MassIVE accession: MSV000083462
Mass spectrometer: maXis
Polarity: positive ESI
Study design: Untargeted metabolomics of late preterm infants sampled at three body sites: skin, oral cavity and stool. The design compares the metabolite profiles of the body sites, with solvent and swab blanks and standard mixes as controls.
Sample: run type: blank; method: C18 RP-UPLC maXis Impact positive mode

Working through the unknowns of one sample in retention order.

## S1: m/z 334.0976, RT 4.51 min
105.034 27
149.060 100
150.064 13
Unassigned.

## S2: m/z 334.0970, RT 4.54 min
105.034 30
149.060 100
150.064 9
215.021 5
Unassigned.

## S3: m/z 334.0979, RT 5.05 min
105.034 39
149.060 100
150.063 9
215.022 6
Not annotated.

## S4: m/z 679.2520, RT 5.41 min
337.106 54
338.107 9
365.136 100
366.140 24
Ranked ion formulas (unconfirmed): C40H39O10+ (score 0.15, explains 100%).

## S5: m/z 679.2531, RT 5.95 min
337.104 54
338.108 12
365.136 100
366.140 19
Ranked ion formulas (unconfirmed): C40H39O10+ (score 0.13, explains 100%).

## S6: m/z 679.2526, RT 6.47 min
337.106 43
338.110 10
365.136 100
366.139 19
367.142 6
C38H40NaO10+; most likely C19H20O5 as [2M+Na]+. No structure assigned. Another ion of the same compound would help confirm this.

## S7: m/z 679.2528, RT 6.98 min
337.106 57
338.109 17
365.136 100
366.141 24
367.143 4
Ranked ion formulas (unconfirmed): C40H39O10+ (score 0.14, explains 100%).

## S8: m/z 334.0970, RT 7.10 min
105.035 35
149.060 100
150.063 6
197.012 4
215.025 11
No annotation.

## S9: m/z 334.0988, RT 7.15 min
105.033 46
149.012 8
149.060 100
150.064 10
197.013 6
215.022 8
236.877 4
No confident match or formula.

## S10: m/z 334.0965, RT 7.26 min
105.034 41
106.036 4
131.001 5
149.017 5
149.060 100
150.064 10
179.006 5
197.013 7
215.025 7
No annotation.

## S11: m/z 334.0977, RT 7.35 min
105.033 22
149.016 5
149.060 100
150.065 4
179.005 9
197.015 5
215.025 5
Unassigned.

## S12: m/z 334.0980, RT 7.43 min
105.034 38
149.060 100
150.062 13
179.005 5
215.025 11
Not annotated.

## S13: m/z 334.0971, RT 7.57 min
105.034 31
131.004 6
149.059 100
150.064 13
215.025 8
No confident match or formula.

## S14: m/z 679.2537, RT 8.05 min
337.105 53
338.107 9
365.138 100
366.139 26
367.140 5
Ranked ion formulas (unconfirmed): C40H39O10+ (score 0.14, explains 96%).

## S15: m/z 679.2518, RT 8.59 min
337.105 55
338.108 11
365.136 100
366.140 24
Ranked ion formulas (unconfirmed): C40H39O10+ (score 0.13, explains 100%).

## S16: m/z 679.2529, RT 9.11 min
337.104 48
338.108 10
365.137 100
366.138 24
Ranked ion formulas (unconfirmed): C40H39O10+ (score 0.13, explains 100%).

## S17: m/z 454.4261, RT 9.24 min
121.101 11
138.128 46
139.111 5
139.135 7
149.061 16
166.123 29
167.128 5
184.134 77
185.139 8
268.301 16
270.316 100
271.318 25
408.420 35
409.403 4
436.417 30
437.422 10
Precursor loses H2O to 436.417, CH2O2 to 408.420. Tentatively 10-(octadecylamino)-10-oxodecanoic acid, CCCCCCCCCCCCCCCCCCNC(=O)CCCCCCCCC(=O)O or a related isomer (C28H55NO3, [M+H]+).
Chance of each structure for C28H55NO3 [M+H]+: 10-(octadecylamino)-10-oxodecanoic acid, CCCCCCCCCCCCCCCCCCNC(=O)CCCCCCCCC(=O)O: 68%; none of these: 32%

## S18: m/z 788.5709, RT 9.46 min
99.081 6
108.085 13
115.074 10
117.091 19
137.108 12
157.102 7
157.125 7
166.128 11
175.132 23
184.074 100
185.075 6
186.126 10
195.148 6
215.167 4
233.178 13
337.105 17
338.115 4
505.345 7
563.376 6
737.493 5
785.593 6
Low-mass fragments fit 157.125 C9H17O2+, 137.108 C8H13N2+.

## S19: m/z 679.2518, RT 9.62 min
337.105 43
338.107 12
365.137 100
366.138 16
Ranked ion formulas (unconfirmed): C40H39O10+ (score 0.14, explains 100%).

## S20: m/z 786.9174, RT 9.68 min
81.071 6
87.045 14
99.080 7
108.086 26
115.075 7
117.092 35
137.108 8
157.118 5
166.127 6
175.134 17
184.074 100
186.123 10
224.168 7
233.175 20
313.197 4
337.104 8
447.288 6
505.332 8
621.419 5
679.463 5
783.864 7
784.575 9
Low-mass fragments fit 87.045 C4H7O2+, 81.071 C6H9+.

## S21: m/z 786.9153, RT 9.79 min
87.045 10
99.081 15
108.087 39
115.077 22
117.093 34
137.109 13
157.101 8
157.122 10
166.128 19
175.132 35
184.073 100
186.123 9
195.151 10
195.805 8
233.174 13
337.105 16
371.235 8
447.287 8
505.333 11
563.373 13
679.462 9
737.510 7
Low-mass fragments fit 137.109 C8H13N2+, 87.045 C4H7O2+.

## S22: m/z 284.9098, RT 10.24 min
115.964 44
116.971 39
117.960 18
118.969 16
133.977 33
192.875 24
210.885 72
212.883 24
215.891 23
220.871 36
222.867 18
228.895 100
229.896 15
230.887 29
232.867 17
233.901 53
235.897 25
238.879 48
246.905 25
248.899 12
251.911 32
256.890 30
Likely inorganic or metal-containing ion.
